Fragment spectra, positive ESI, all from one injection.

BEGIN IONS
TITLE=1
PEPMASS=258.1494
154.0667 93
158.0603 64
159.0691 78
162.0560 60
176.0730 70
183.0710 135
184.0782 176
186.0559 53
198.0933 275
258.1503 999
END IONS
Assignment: Composition C16H20NO2+; not identified further. Another ion of the same compound would help confirm this. Retention 212 s.

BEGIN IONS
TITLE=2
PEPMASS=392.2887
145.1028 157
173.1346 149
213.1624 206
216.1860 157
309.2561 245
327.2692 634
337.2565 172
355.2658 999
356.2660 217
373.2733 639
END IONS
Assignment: [M+H]+ of C24H38O4; a weak lead is 12-Ketolithocholic acid, CC(CCC(=O)O)C1CCC2C3CCC4CC(O)CCC4(C)C3CC(=O)C12C or something close to it. Class: Steroids and steroid derivatives. What was isolated is the M+1 isotope of that ion. Retention 221 s.

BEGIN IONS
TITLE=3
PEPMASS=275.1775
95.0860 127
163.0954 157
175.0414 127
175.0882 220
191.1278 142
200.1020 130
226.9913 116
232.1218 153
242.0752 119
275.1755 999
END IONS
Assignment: By mass alone: 95.0860 C7H11+. No confident formula. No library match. Retention 223 s.

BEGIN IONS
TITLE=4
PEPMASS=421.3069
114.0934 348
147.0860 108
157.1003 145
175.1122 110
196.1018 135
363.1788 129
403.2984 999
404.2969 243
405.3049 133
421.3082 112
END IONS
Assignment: Composition C24H41N2O4+; not identified further. Retention 226 s.

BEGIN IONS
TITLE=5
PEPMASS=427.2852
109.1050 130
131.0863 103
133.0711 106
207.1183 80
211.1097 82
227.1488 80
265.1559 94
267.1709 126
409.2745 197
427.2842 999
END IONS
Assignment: By mass alone: 131.0863 C10H11+. No confident formula. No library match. Retention 227 s.

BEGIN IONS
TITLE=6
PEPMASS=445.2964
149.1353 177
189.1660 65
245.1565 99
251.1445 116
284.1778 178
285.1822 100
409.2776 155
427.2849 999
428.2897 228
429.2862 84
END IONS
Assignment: Likely formula C27H40O5 ([M+H]+, ion C27H41O5+). Retention 227 s.

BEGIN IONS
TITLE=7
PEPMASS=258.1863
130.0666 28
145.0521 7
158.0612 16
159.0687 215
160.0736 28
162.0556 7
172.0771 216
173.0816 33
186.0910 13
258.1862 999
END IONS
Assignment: [M+H]+ of C17H23NO; best candidate, uncertain: 2-n-octyl-4-hydroxyquinoline, CCCCCCCCc1cc(=O)c2ccccc2[nH]1. Class: Quinolines and derivatives. Retention 235 s.
Possible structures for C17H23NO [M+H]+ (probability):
- 2-n-octyl-4-hydroxyquinoline, CCCCCCCCc1cc(=O)c2ccccc2[nH]1, p=62%
- 2-(6-methylheptyl)-1H-quinolin-4-one, CC(C)CCCCCc1cc(=O)c2ccccc2[nH]1, p=5%
- 2-(4-methylheptyl)-1H-quinolin-4-one, CCCC(C)CCCc1cc(=O)c2ccccc2[nH]1, p=4%
- none of these, p=29%
Peaks:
- 258.1862 precursor
- 172.0771 C11H10NO+ (C6H14 lost)
- 159.0687 C10H9NO+•
- 158.0612 C10H8NO+
- 130.0666 C9H8N+

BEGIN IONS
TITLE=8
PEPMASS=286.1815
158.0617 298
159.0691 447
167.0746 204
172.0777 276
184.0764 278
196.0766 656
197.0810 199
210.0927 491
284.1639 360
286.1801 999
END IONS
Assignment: Tentative formulas, best first: C18H24NO2+, score 0.74. If right, neutral C18H23NO2, [M+H]+. Assuming C18H24NO2+: main product ions: 184.0764 C12H10NO+, 172.0777 C11H10NO+, 158.0617 C10H8NO+. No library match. Retention 238 s.

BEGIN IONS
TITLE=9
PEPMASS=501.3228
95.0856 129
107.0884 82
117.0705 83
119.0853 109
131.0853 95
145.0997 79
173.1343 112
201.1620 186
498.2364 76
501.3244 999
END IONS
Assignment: Tentative composition C30H45O6+. Retention 241 s.

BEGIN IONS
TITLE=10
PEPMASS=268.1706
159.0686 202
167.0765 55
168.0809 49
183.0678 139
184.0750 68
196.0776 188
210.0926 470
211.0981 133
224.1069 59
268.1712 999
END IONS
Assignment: Tentative formulas, best first: C18H22NO+, score 0.91. If right, neutral C18H21NO, [M+H]+. Assuming C18H22NO+: fragment formulas: 210.0926 C14H12NO+, 196.0776 C13H10NO+. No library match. Retention 248 s.

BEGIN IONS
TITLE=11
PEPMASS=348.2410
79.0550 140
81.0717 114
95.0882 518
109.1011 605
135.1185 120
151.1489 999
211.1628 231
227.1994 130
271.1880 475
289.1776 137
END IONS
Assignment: By mass alone: 151.1489 C11H19+, 79.0550 C6H7+. No confident formula. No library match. Retention 248 s.

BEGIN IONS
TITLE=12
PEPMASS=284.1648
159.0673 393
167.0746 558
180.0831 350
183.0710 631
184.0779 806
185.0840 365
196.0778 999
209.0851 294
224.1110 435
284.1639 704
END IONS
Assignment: No confident formula. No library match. Retention 249 s.

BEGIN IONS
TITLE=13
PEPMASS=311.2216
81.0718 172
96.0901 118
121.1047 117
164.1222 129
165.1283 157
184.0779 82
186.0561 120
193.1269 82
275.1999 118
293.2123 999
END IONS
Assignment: Likely formula C18H30O4 ([M+H]+, ion C18H31O4+). This scan alone may not settle the call. Retention 251 s.
Peaks:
- 293.2123 C18H29O3+ (H2O lost)
- 165.1283 C11H17O+

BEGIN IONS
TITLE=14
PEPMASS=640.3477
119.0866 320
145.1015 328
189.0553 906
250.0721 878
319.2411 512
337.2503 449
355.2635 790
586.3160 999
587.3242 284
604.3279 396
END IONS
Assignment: Losses from the precursor: 2 H2O to 604.3279. By mass alone: 119.0866 C9H11+. No confident formula. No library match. Retention 256 s.

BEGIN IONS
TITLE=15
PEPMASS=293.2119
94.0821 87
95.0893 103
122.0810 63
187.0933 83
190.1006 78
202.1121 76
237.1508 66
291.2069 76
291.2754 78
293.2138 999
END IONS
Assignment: Composition C18H29O3+; not identified further. This scan alone may not settle the call. Retention 263 s.

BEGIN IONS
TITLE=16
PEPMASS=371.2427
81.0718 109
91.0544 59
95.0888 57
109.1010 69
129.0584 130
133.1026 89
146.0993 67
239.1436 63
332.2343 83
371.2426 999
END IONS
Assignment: By mass alone: 133.1026 C10H13+, 91.0544 C7H7+. No confident formula. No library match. Retention 274 s.

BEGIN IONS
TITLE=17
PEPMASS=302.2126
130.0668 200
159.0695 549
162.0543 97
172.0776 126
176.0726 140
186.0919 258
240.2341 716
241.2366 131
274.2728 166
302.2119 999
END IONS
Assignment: Likely formula C19H27NO2 ([M+H]+, ion C19H28NO2+). Class: Quinolines and derivatives. Retention 280 s.
Possible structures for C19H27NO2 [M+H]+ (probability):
- 2-(10-hydroxydecyl)-1H-quinolin-4-one, O=c1cc(CCCCCCCCCCO)[nH]c2ccccc12, p=32%
- 3-decyl-4-hydroxy-1H-quinolin-2-one, CCCCCCCCCCc1c(O)c2ccccc2[nH]c1=O, p=5%
- CCCCCCCCCCc1cc(=O)c2ccc(O)cc2[nH]1 (in silico), p=4%
- none of these, p=59%
Peaks:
- 302.2119 precursor
- 186.0919 C12H12NO+
- 176.0726 C10H10NO2+
- 172.0776 C11H10NO+
- 159.0695 C10H9NO+•
- 130.0668 C9H8N+

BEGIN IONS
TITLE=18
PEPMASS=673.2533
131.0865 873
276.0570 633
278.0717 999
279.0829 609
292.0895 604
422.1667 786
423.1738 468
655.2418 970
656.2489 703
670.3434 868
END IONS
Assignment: By mass alone: 131.0865 C10H11+. Tentative formulas, best first: C35H37N4O10+, score 0.11. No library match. Retention 282 s.

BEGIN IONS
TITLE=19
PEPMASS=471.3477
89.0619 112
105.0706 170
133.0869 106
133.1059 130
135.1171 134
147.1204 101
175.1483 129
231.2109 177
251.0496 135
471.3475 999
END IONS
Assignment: Likely formula C30H46O4 ([M+H]+, ion C30H47O4+). Retention 298 s.

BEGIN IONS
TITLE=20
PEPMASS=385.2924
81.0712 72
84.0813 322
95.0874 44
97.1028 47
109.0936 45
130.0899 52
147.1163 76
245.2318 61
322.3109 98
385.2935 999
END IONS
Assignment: By mass alone: 84.0813 C5H10N+. No confident formula. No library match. Retention 320 s.

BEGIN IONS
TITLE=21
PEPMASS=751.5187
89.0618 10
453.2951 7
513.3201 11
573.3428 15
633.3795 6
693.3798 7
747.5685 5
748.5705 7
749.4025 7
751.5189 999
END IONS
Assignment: Composition C37H76NaO13+; not identified further. Another ion of the same compound would help confirm this. Retention 324 s.

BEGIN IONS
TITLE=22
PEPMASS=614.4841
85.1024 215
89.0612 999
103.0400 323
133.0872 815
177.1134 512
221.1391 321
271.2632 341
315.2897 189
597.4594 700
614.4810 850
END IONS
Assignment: Losses from the precursor: NH3 to 597.4594. By mass alone: 133.0872 C6H13O3+, 103.0400 C4H7O3+, 85.1024 C6H13+. No confident formula. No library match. Retention 331 s.

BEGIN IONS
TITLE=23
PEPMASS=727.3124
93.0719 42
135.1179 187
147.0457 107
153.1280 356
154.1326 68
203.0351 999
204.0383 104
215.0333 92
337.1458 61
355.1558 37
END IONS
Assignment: Likely formula C42H46O11 ([M+H]+, ion C42H47O11+). Class: Coumarins and derivatives. Retention 336 s.
Possible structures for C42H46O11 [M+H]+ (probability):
- Paradisin A, CC(=CCOc1c2ccoc2cc2oc(=O)ccc12)CCC(OC(C)(C)C(O)CCC(C)=CCOc1c2ccoc2cc2oc(=O)ccc12)C(C)(C)O, p=50%
- CC(=CCOc1c2c(cc3occc13)OC1(C=C2)OC(CCC(C)=CCOc2c3ccoc3cc3oc(=O)ccc23)C(C)(C)O1)CCC(O)C(C)(C)O, p=24%
- CC(=CCOc1c2c(cc3ccoc13)OC1(C=C2)OC(CCC(C)=CCOc2c3ccoc3cc3oc(=O)ccc23)C(C)(C)O1)CCC(O)C(C)(C)O, p=4%
- none of these, p=22%
Peaks:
- 337.1458 C21H21O4+
- 203.0351 C11H7O4+
- 153.1280 C10H17O+
- 147.0457 C9H7O2+
- 135.1179 C10H15+

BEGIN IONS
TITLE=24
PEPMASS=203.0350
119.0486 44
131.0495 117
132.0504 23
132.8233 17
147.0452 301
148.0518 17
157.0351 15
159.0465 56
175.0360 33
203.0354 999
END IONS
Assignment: Tentative composition C11H7O4+. This spectrum alone may not be enough to confirm it. Retention 344 s.
Peaks:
- 203.0354 precursor
- 147.0452 C9H7O2+ (C2O2 lost)
- 131.0495 C9H7O+ (C2O3 lost)

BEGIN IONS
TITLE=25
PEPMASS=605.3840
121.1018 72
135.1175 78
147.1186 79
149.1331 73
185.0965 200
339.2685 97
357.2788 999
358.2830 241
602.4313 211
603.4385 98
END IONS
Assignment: By mass alone: 149.1331 C11H17+, 135.1175 C10H15+, 121.1018 C9H13+. No confident formula. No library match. Retention 391 s.

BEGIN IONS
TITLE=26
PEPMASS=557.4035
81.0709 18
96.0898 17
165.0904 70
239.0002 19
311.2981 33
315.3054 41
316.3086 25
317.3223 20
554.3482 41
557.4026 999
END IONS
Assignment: By mass alone: 81.0709 C6H9+. No confident formula. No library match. Retention 396 s.

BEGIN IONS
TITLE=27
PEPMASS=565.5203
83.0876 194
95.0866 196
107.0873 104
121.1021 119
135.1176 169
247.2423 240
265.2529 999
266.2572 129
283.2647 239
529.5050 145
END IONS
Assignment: Composition C36H69O4+; not identified further. This scan alone may not settle the call. Retention 411 s.

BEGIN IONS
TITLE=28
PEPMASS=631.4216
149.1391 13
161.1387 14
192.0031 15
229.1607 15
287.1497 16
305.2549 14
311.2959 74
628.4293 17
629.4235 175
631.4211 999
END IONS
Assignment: No confident formula. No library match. Retention 419 s.

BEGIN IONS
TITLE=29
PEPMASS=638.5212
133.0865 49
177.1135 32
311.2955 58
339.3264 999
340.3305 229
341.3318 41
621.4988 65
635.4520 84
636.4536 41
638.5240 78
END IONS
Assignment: Likely formula C34H68O9 ([M+NH4]+, ion C34H72NO9+). Retention 455 s.

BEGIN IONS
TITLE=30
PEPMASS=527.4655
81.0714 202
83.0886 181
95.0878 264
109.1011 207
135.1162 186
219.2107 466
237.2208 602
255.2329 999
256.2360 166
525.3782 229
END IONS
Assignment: No confident formula. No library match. Retention 464 s.

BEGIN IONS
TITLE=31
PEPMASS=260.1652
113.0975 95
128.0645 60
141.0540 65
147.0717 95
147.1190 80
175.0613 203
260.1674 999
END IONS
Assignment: Tentative composition C16H22NO2+. Retention 502 s.

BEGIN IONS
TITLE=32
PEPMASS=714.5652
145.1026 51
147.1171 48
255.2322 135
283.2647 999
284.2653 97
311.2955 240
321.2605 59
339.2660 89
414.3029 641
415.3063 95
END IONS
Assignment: Likely formula C44H75NO6 ([M+H]+, ion C44H76NO6+). This scan alone may not settle the call. Retention 504 s.
Peaks:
- 414.3029 C26H40NO3+
- 321.2605 C24H33+
- 311.2955 C20H39O2+
- 283.2647 C18H35O2+
- 147.1171 C11H15+
- 145.1026 C11H13+

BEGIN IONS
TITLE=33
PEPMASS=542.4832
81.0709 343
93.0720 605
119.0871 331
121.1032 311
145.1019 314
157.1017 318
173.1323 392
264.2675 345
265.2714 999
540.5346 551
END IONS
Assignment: By mass alone: 157.1017 C12H13+, 145.1019 C11H13+, 81.0709 C6H9+. No confident formula. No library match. Retention 543 s.

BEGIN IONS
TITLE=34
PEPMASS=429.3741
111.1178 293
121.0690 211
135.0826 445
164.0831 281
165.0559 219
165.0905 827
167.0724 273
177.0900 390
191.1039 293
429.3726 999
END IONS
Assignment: By mass alone: 111.1178 C8H15+. No confident formula. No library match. Retention 602 s.

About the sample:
Sample origin: Homo sapiens
Instrument: maXis
This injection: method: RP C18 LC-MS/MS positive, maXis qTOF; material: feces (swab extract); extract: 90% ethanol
Title: AMG 500 antibiotics 09222016
